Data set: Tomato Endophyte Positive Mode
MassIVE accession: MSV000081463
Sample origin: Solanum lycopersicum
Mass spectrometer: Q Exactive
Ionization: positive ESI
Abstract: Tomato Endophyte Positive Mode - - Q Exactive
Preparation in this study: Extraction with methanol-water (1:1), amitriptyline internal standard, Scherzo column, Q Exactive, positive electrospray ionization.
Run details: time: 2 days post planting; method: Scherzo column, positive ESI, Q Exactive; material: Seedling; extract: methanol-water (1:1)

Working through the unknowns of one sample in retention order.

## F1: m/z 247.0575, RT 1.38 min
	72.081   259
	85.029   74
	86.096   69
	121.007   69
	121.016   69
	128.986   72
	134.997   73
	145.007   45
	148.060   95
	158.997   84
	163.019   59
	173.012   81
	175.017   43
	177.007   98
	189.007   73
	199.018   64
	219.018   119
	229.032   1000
Ion formula probably C11H12NaO5+. This ion alone may not settle the call.

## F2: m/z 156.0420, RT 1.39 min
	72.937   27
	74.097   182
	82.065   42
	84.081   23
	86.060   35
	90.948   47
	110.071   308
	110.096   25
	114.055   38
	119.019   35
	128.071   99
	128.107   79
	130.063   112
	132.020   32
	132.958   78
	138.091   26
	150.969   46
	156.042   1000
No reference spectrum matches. No formula scored well.

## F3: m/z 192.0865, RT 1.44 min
	73.029   138 "C3H5O2+"
	82.065   165 "C5H8N+"
	84.044   505 "C4H6NO+"
	85.028   171 "C4H5O2+"
	97.028   127 "C5H5O2+ loss of C2H9NO3"
	100.076   99 "C5H10NO+ loss of C2H4O4"
	110.060   140 "C6H8NO+ loss of CH6O4"
	119.018   138
	128.071   960 "C6H10NO2+ loss of CH2O2 + H2O"
	143.019   121
	146.081   1000 "C6H12NO3+ loss of CH2O2"
	146.997   85
	155.019   96
	156.065   497 "C7H10NO3+ loss of 2 H2O"
	161.030   85
	173.030   90
	174.076   123 "C7H12NO4+ loss of H2O"
	192.087   438 "C7H14NO5+ precursor"
Tentatively 2-(2-hydroxyethylamino)pentanedioic acid, O=C(O)CCC(NCCO)C(=O)O (C7H13NO5, [M+H]+). Estimated probability 0.63.
Structure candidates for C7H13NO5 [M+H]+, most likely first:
  2-(2-hydroxyethylamino)pentanedioic acid, O=C(O)CCC(NCCO)C(=O)O, p=0.63
  CC(C(O)O)N1CC(O)C1C(=O)O (in silico), p=0.03
  something else, p=0.34

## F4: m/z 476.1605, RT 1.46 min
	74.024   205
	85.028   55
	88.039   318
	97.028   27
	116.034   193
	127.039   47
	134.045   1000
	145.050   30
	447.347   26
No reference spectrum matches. No formula scored well. Small ions: 116.034 C4H6NO3+, 88.039 C3H6NO2+, 85.028 C4H5O2+, 74.024 C2H4NO2+.

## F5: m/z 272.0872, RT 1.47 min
	83.060   36
	93.045   31
	95.060   36
	110.071   1000 "C5H8N3+"
	111.055   55 "C5H7N2O+"
	156.077   315 "C6H10N3O2+"
	191.038   22
	208.072   61 "C9H10N3O3+ loss of CH2O2 + H2O"
	226.083   251 "C9H12N3O4+ loss of CH2O2"
	254.077   132 "C10H12N3O5+ loss of H2O"
	272.087   233 "C10H14N3O6+ precursor"
Tentatively O=C(CC(O)C(=O)O)NC(Cc1cnc[nH]1)C(=O)O or a related isomer (C10H13N3O6, [M+H]+). Estimated probability 0.53.
Structure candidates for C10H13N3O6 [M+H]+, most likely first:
  O=C(CC(O)C(=O)O)NC(Cc1cnc[nH]1)C(=O)O, p=0.36
  O=C(O)CC(O)C(=O)NC(Cc1cnc[nH]1)C(=O)O (in silico), p=0.10
  something else, p=0.54

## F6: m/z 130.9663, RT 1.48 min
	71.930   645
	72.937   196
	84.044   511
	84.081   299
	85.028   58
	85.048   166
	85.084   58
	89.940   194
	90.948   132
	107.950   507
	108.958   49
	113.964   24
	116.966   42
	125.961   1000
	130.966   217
Reads as inorganic or metal-containing ion. Estimated probability 0.80.

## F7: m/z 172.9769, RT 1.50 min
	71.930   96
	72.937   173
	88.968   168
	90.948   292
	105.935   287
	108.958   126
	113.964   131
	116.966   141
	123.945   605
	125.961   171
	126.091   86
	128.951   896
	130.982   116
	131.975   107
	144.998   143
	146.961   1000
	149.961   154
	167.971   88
Reads as inorganic or metal-containing ion. Estimated probability 0.80.

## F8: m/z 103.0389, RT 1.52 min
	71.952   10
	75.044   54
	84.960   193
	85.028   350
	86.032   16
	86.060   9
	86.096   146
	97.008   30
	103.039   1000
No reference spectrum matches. No formula scored well. Mass differences fit H2O to 85.028, CO to 75.044. Small ions: 85.028 C4H5O2+, 75.044 C3H7O2+.

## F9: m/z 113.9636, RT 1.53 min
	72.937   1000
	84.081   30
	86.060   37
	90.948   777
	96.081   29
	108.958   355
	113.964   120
Likely iron adduct ion: FeC2H4NO+. Estimated probability 0.97.

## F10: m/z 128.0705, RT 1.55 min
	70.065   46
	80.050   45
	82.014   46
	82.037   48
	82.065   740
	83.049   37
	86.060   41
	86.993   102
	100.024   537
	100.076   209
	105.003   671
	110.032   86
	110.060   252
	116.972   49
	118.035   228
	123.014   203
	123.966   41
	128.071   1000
The ion is C6H10NO2+.

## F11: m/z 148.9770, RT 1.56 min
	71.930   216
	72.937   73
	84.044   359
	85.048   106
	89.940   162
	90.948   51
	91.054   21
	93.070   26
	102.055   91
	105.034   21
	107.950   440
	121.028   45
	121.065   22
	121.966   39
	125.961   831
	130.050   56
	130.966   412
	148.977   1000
Likely iron adduct ion: FeC2H7NO3+. Estimated probability 0.97.

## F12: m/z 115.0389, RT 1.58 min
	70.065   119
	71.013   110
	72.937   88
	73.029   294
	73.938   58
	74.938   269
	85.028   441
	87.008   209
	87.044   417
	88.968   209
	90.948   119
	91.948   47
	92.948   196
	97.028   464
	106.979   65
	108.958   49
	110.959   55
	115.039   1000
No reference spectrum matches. No formula scored well. Mass differences fit H2O to 97.028, CO to 87.044, CH2O to 85.028, C2H2O to 73.029. Small ions: 87.044 C4H7O2+, 87.008 C3H3O3+, 85.028 C4H5O2+, 73.029 C3H5O2+, 71.013 C3H3O2+.

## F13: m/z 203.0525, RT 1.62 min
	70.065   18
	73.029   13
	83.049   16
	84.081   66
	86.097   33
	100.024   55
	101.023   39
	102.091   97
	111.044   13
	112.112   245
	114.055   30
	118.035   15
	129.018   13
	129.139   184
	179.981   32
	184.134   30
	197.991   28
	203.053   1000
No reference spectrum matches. No formula scored well. Small ions: 73.029 C3H5O2+.

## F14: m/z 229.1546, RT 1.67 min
	70.065   154 "C4H8N+"
	72.081   12 "C4H10N+"
	84.081   5
	86.096   6
	96.081   10
	114.055   24 "C5H8NO2+"
	114.091   11 "C6H12NO+"
	116.071   6
	124.076   27 "C7H10NO+"
	126.091   6
	140.107   10 "C8H14NO+ loss of C3H7NO2"
	141.110   14
	142.086   255 "C7H12NO2+ loss of C4H9NO"
	170.081   14 "C8H12NO3+ loss of C3H9N"
	229.155   1000 "C11H21N2O3+ precursor"
Tentatively Tmap, CC(C(=O)N1CCCC1C(=O)[O-])[N+](C)(C)C (C11H21N2O3, [M]+). Likely class: Carboxylic acids and derivatives. Estimated probability 0.68.
Structure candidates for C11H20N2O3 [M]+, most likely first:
  Tmap, CC(C(=O)N1CCCC1C(=O)[O-])[N+](C)(C)C, p=0.68
  something else, p=0.32

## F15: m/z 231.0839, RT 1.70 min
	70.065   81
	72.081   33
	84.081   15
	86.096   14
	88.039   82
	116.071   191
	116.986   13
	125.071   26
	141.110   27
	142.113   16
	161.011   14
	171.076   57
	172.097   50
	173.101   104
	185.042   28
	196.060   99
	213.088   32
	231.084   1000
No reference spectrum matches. No formula scored well. Mass differences fit C2H6O to 185.042. Small ions: 171.076 C7H11N2O3+, 125.071 C6H9N2O+, 88.039 C3H6NO2+, 84.081 C5H10N+, 72.081 C4H10N+, 70.065 C4H8N+. Possible markers: 70.065 (proline immonium).

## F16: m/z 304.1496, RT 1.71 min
	70.065   63 "C4H8N+"
	85.076   30
	86.060   74 "C4H8NO+"
	102.055   62 "C4H8NO2+"
	114.055   351 "C5H8NO2+ (*CN1CCC1C(=O)O)"
	124.076   52 "C7H10NO+"
	129.066   44 "C5H9N2O2+"
	141.102   92 "C7H13N2O+"
	142.086   64 "C7H12NO2+"
	157.097   51 "C7H13N2O2+"
	168.113   37
	185.092   1000 "C8H13N2O3+"
	186.076   46 "C8H12NO4+ (*C(CCN1CCC1C(=O)O)C(=O)O)"
	196.108   35
	203.102   29
	240.134   43 "C11H18N3O3+ loss of CH2O2 + H2O"
	286.139   401 "C12H20N3O5+ loss of H2O"
	304.150   68 "C12H22N3O6+ precursor"
[M+H]+ of C12H21N3O6, probably Nicotianamine, NC(CCNC(CCN1CCC1C(=O)O)C(=O)O)C(=O)O. Estimated probability 0.75.
Structure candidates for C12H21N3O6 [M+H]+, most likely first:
  Nicotianamine, NC(CCNC(CCN1CCC1C(=O)O)C(=O)O)C(=O)O, p=0.75
  something else, p=0.25

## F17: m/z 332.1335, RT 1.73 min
	84.081   29
	85.029   62 "C4H5O2+"
	97.028   28
	106.065   40
	108.081   1000 "C7H10N+"
	123.068   26
	124.076   90 "C7H10NO+"
	127.039   21
	134.060   84 "C8H8NO+"
	136.076   149 "C8H10NO+"
	152.071   761 "C8H10NO2+"
	170.081   92 "C8H12NO3+"
	314.123   447 "C14H20NO7+ loss of H2O"
	332.133   600 "C14H22NO8+ precursor"
Tentatively Pyridoxine + O-Hex, Cc1ncc(COC2OC(CO)C(O)C(O)C2O)c(CO)c1O or a related isomer (C14H21NO8, [M+H]+). Estimated probability 0.68.
Structure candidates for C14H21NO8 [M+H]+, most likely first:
  Pyridoxine + O-Hex, Cc1ncc(COC2OC(CO)C(O)C(O)C2O)c(CO)c1O, p=0.24
  Cc1ncc(COCC2OC(O)C(O)C(O)C2O)c(CO)c1O, p=0.06
  Cc1ncc(COC2(CO)OC(CO)C(O)C2O)c(CO)c1O, p=0.04
  something else, p=0.66

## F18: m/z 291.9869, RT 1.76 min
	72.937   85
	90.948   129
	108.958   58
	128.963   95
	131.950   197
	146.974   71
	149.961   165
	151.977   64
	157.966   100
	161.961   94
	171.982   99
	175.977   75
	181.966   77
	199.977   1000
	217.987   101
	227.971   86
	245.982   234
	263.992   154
Reads as inorganic or metal-containing ion. Estimated probability 0.80.

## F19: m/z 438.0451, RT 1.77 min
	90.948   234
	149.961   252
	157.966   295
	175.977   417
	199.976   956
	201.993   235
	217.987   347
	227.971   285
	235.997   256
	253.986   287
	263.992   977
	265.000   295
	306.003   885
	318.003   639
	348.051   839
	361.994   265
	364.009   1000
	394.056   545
Likely iron adduct ion: FeC14H22O12+. Estimated probability 0.84.

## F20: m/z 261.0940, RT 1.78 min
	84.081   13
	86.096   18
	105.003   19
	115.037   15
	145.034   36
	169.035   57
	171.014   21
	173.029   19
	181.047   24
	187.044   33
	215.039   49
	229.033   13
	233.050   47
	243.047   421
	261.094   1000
Ion formula probably C9H18NaO7+. This ion alone may not settle the call.

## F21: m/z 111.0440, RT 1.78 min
	82.052   23
	83.049   1000 "C5H7O+ loss of CO"
	85.028   25
	88.004   31
	93.033   70 "C6H5O+ loss of H2O"
	97.009   25
	106.004   47
	111.044   583 "C6H7O2+ precursor"
Ion C6H7O2+, likely [M+H]+ of C6H6O2; structure open. Estimated probability 0.82.
Structure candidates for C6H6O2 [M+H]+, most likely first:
  Hydroquinone, Oc1ccc(O)cc1, p=0.09
  Resorcinol, Oc1cccc(O)c1, p=0.06
  Catechol, Oc1ccccc1O, p=0.06
  5-Methylfurfural, Cc1ccc(C=O)o1, p=0.04
  something else, p=0.75

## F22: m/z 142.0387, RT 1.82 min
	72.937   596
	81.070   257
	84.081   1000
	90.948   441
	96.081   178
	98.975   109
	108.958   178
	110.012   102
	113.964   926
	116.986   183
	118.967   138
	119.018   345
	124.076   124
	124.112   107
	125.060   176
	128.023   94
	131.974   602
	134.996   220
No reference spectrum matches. No formula scored well. Mass differences fit CH4O to 110.012.

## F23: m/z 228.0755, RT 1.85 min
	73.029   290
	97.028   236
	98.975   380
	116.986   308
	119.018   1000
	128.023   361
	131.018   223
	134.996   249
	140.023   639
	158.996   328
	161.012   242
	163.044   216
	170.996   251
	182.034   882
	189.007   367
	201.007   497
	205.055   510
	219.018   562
Likely calcium adduct ion: CaC6H17N2O3Na+. Estimated probability 0.52.

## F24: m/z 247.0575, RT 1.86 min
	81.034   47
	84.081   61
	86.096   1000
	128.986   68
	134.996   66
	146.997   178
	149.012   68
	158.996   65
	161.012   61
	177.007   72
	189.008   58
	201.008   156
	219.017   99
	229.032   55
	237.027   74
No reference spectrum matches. No formula scored well. Small ions: 86.096 C5H12N+. Possible markers: 86.096 (leucine or isoleucine immonium).

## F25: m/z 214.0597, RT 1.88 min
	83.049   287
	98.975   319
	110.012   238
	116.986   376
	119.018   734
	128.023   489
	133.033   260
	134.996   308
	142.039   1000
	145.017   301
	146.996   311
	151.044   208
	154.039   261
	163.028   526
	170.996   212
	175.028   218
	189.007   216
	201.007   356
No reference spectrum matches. No formula scored well. Mass differences fit C2H4O2 to 154.039. Small ions: 83.049 C5H7O+.
